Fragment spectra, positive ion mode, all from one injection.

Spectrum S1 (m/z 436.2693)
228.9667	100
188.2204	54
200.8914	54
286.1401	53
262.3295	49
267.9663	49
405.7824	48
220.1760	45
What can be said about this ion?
Tentative composition C24H38NO6+. This scan alone may not settle the call. Much of the strong signal is not assigned to this ion. It comes off at 15.7 min. CE 23.

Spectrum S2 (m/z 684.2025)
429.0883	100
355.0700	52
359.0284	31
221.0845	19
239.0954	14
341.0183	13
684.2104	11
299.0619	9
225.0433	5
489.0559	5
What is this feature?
Likely siloxane background ion. It comes off at 15.7 min. CE 23.

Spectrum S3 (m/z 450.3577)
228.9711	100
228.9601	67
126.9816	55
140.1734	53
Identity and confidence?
Tentative composition C27H48NO4+. This scan alone may not settle the call. Much of the strong signal is not assigned to this ion. It comes off at 15.7 min. CE 23.

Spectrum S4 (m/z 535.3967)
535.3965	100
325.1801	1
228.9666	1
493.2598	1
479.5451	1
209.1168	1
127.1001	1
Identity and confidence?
Tentative composition C30H56NaO6+. This ion alone may not settle the call. It comes off at 15.7 min. CE 23.

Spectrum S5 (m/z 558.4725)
397.3317	100	C24H45O4+
133.0862	48
89.0598	44
369.2999	42	C22H41O4+
541.3956	40
284.2856	25
177.1123	25
550.8465	24
329.1118	23
228.9640	23
What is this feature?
Ion formula C32H64NO6+; adduct and structure open. Likely class: Glycerolipids. This scan alone may not settle the call. It comes off at 15.7 min. CE 23.

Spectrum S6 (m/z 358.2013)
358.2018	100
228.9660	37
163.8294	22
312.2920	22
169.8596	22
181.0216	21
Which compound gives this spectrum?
Ion formula C21H28NO4+; adduct and structure open. This scan alone may not settle the call. It comes off at 15.8 min. CE 23.

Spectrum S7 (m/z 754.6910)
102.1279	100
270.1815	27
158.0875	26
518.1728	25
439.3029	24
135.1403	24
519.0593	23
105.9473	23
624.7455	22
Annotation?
Tentative composition C46H92NO6+. It comes off at 15.7 min. CE 23.

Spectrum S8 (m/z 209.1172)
209.1171	100	C12H17O3+ (precursor)
135.0804	73	C9H11O+ (loss of C3H6O2)
149.0234	3
Which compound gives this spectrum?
Ion C12H17O3+, likely [M+H]+ of C12H16O3; structure open. It comes off at 15.8 min. CE 23.

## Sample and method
Organism or sample type: Homo sapiens
Mass spectrometer: Thermo Orbitrap Exploris 240
Preparation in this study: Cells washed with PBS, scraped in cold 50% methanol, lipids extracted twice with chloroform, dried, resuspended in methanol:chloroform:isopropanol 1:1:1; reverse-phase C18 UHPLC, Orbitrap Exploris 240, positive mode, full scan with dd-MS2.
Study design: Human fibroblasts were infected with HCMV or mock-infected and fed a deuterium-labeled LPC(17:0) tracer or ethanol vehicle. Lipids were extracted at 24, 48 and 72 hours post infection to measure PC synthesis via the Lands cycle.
Treatment: HCMV infection (TB40/E-GFP)
Time: 72 hours post infection
Material: cultured fibroblast cells
Strain: HFF-hTERT fibroblasts
Dataset: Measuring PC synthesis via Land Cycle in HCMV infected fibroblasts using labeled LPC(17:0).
